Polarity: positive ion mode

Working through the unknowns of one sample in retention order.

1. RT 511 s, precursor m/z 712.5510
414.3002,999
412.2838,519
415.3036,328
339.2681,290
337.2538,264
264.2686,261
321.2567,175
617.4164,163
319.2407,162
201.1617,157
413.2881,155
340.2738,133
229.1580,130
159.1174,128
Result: [M+H]+ of C44H73NO6; a weak lead is CCCCCC=CCC=CCCCCCCCC(=O)OC1CCC2(C)C(CCC3C2CC(O)C2(C)C(C(C)CCC(=O)NCC(=O)O)CCC32)C1 or something close to it. Likely class: Steroids and steroid derivatives. Confidence 0.51.
Chance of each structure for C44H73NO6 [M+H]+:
- 39% CCCCCC=CCC=CCCCCCCCC(=O)OC1CCC2(C)C(CCC3C2CC(O)C2(C)C(C(C)CCC(=O)NCC(=O)O)CCC32)C1
- 3% CCCCCC=CCC=CCCCCCCCC(=O)OC1CCC2(C)C(C1)CC(O)C1C2CCC2(C)C(C(C)CCC(=O)NCC(=O)O)CCC12 (in silico)
- 58% something else
Annotated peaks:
- 414.3002 = C26H40NO3+
- 412.2838 = C26H38NO3+
- 339.2681 = C24H35O+
- 337.2538 = C24H33O+
- 321.2567 = C24H33+
- 264.2686 = C18H34N+
- 229.1580 = C16H21O+
- 159.1174 = C12H15+

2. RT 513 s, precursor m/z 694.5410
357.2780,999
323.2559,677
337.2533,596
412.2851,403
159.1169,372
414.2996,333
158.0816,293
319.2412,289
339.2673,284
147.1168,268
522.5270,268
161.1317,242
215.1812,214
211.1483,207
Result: Best ion formula, uncertain: C44H72NO5+. A better scan would help confirm this. Confidence 0.78.
Annotated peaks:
- 414.2996 = C26H40NO3+
- 412.2851 = C26H38NO3+
- 357.2780 = C24H37O2+
- 339.2673 = C24H35O+
- 337.2533 = C24H33O+
- 319.2412 = C24H31+
- 211.1483 = C16H19+
- 159.1169 = C12H15+
- 158.0816 = C7H12NO3+
- 147.1168 = C11H15+

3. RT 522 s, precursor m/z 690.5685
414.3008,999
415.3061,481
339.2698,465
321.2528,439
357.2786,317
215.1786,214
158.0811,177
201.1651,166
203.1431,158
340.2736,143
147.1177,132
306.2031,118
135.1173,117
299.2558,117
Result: Best ion formula, uncertain: C42H76NO6+. Confidence 0.52.
Annotated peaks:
- 357.2786 = C24H37O2+
- 339.2698 = C24H35O+
- 203.1431 = C14H19O+
- 201.1651 = C15H21+
- 158.0811 = C7H12NO3+
- 147.1177 = C11H15+
- 135.1173 = C10H15+

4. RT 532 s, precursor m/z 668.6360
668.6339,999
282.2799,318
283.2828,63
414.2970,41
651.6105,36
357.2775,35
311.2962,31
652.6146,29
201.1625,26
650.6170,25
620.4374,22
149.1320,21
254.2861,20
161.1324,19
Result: Ion formula C45H82NO2+; adduct and structure open. A better scan would help confirm this. Confidence 0.90.
Annotated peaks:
- 668.6339 = C45H82NO2+ precursor
- 651.6105 = C45H79O2+ (loss of NH3)
- 311.2962 = C20H39O2+
- 282.2799 = C18H36NO+
- 161.1324 = C12H17+
- 149.1320 = C11H17+

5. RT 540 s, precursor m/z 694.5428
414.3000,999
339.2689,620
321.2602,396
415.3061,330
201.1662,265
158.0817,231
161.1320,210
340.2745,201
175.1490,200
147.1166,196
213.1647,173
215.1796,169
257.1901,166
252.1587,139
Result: [M+H-H2O]+ of C44H73NO6; a weak lead is CCCCCC=CCC=CCCCCCCCC(=O)OC1CCC2(C)C(CCC3C2CC(O)C2(C)C(C(C)CCC(=O)NCC(=O)O)CCC32)C1 or something close to it. Confidence 0.54.
Chance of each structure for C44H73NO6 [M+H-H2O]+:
- 54% CCCCCC=CCC=CCCCCCCCC(=O)OC1CCC2(C)C(CCC3C2CC(O)C2(C)C(C(C)CCC(=O)NCC(=O)O)CCC32)C1
- 46% something else
Annotated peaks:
- 414.3000 = C26H40NO3+
- 339.2689 = C24H35O+
- 257.1901 = C18H25O+
- 252.1587 = C14H22NO3+
- 215.1796 = C16H23+
- 213.1647 = C16H21+
- 175.1490 = C13H19+
- 161.1320 = C12H17+
- 158.0817 = C7H12NO3+
- 147.1166 = C11H15+

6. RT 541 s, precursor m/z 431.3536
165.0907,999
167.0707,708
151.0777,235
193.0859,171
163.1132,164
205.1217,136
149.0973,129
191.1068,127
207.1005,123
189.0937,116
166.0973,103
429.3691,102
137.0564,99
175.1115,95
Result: Best ion formula, uncertain: C28H47O3+. A better scan would help confirm this. Confidence 0.66.
Chance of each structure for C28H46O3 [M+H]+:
- 7% CC1=C(C)C2=C(CCC(C)(CCCC(C)CCCC(C)CCCC(C)C)O2)C(=O)C1=O
- 4% CC(=CCC1=C(O)C(C)=C(C)C(=O)C1=O)CCCC(C)CCCC(C)CCCC(C)C
- 3% Cc1c(O)cc2c(c1C)OC(C)(CCCC(C)CCCC(C)CCCC(C)C)CC2=O
- 86% something else
Annotated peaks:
- 205.1217 = C13H17O2+
- 193.0859 = C11H13O3+
- 191.1068 = C12H15O2+
- 175.1115 = C12H15O+
- 167.0707 = C9H11O3+
- 165.0907 = C10H13O2+
- 149.0973 = C10H13O+

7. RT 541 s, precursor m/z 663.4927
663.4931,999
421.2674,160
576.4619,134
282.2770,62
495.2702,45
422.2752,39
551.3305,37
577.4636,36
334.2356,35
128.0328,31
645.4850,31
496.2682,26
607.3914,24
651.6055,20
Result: [M+Na]+ of C36H68N2O7; a weak lead is Topostin D (D640), CCCCCCCCCCCCCC(CC(=O)NCC(=O)NC(CO)C(=O)O)OC(=O)CCCCCCCCCCCC(C)C or something close to it. Confidence 0.50.
Chance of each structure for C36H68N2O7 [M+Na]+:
- 30% CC(C)CCCCCCCCCCCC(=O)OC(CCCCCCCCCCC(C)C)CC(=O)NCC(=O)NC(CO)C(=O)O
- 5% NAGlySer 15:0/16:0, CCCCCCCCCCCCCCC(=O)OC(CCCCCCCC)CCCCCCC(=O)NCC(=O)NC(CO)C(=O)O
- 5% Topostin D (D640), CCCCCCCCCCCCCC(CC(=O)NCC(=O)NC(CO)C(=O)O)OC(=O)CCCCCCCCCCCC(C)C
- 3% CC(C)CCCCCCCCCCCC(CC(=O)NCC(=O)NC(CO)C(=O)O)OC(=O)CCCCCCCCCCC(C)C (in silico)
- 57% something else
Annotated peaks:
- 663.4931 = C36H68N2NaO7+ precursor
- 645.4850 = C36H66N2NaO6+ (loss of H2O)
- 421.2674 = C21H38N2NaO5+
- 334.2356 = C18H33NNaO3+
- 128.0328 = C3H7NNaO3+

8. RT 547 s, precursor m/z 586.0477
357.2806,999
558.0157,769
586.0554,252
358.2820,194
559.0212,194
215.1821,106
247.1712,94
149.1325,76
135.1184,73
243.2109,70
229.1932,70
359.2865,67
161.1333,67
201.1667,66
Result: Precursor loses C2H4 to 558.0157. Small ions: 161.1333 C12H17+, 149.1325 C11H17+.

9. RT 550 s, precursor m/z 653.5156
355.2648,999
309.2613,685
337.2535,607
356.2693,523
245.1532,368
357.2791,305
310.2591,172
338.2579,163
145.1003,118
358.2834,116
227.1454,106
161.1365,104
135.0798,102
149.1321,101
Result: Small ions: 149.1321 C11H17+.

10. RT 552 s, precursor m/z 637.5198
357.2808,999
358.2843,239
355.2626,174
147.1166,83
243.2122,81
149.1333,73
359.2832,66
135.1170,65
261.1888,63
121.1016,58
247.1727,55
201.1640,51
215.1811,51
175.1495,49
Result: [M+H-H2O]+ of C42H70O5; a weak lead is CCCCCC=CCC=CCCCCCCCC(=O)OC1CCC2(C)C(CCC3C2CC(O)C2(C)C(C(C)CCC(=O)O)CCC32)C1 or something close to it. Confidence 0.57.
Chance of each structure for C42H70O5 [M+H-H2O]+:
- 57% CCCCCC=CCC=CCCCCCCCC(=O)OC1CCC2(C)C(CCC3C2CC(O)C2(C)C(C(C)CCC(=O)O)CCC32)C1
- 43% something else
Annotated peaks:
- 357.2808 = C24H37O2+
- 355.2626 = C24H35O2+
- 243.2122 = C18H27+
- 201.1640 = C15H21+
- 149.1333 = C11H17+
- 147.1166 = C11H15+
- 135.1170 = C10H15+
- 121.1016 = C9H13+

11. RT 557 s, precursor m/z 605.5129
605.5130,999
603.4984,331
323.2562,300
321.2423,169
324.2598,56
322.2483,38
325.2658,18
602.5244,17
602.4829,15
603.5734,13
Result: C36H70NaO5+; most likely C36H70O5 as [M+Na]+. No structure assigned. Likely class: Fatty Acyls. Another ion of the same compound would help confirm this. Confidence 0.90.
Annotated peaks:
- 605.5130 = C36H70NaO5+ precursor
- 323.2562 = C18H36NaO3+
- 321.2423 = C20H33O3+

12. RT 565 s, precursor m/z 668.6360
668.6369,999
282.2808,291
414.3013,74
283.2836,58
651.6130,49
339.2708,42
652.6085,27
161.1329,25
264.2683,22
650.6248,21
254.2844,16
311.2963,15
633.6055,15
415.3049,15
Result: Best ion formula, uncertain: C45H82NO2+. A better scan would help confirm this. Confidence 0.83.
Annotated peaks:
- 668.6369 = C45H82NO2+ precursor
- 650.6248 = C45H80NO+ (loss of H2O)
- 311.2963 = C20H39O2+
- 282.2808 = C18H36NO+
- 264.2683 = C18H34N+
- 254.2844 = C17H36N+
- 161.1329 = C12H17+

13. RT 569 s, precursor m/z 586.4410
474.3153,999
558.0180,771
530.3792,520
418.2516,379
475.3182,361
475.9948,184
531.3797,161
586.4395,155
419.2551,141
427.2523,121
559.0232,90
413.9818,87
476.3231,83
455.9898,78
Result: C36H61NO3P+; most likely C36H60NO3P as [M+H]+. No structure assigned. Likely class: Benzene and substituted derivatives. A better scan would help confirm this. Confidence 0.76.
Chance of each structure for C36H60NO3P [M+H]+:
- 9% CCCCN(CCCC)P(=O)(Oc1ccc(C(C)(C)C)cc1C(C)(C)C)Oc1ccc(C(C)(C)C)cc1C(C)(C)C (in silico)
- 3% CC(C)(C)c1cc(C(C)(C)C)c(OP(N)(=O)Oc2c(C(C)(C)C)cc(C(C)(C)C)cc2C(C)(C)C)c(C(C)(C)C)c1 (in silico)
- 88% something else
Annotated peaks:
- 586.4395 = C36H61NO3P+ precursor
- 530.3792 = C32H53NO3P+ (loss of C4H8)
- 474.3153 = C28H45NO3P+ (loss of C8H16)
- 418.2516 = C24H37NO3P+ (loss of C12H24)

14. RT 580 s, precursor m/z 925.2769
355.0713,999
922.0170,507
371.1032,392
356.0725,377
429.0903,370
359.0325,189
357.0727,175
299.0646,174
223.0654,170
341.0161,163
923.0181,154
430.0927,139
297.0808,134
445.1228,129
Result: Likely siloxane background ion. Confidence 0.95.

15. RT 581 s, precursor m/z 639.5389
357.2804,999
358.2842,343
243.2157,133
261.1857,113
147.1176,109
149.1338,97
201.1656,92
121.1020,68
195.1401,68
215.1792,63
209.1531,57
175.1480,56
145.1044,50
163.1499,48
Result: Small ions: 147.1176 C11H15+, 121.1020 C9H13+.
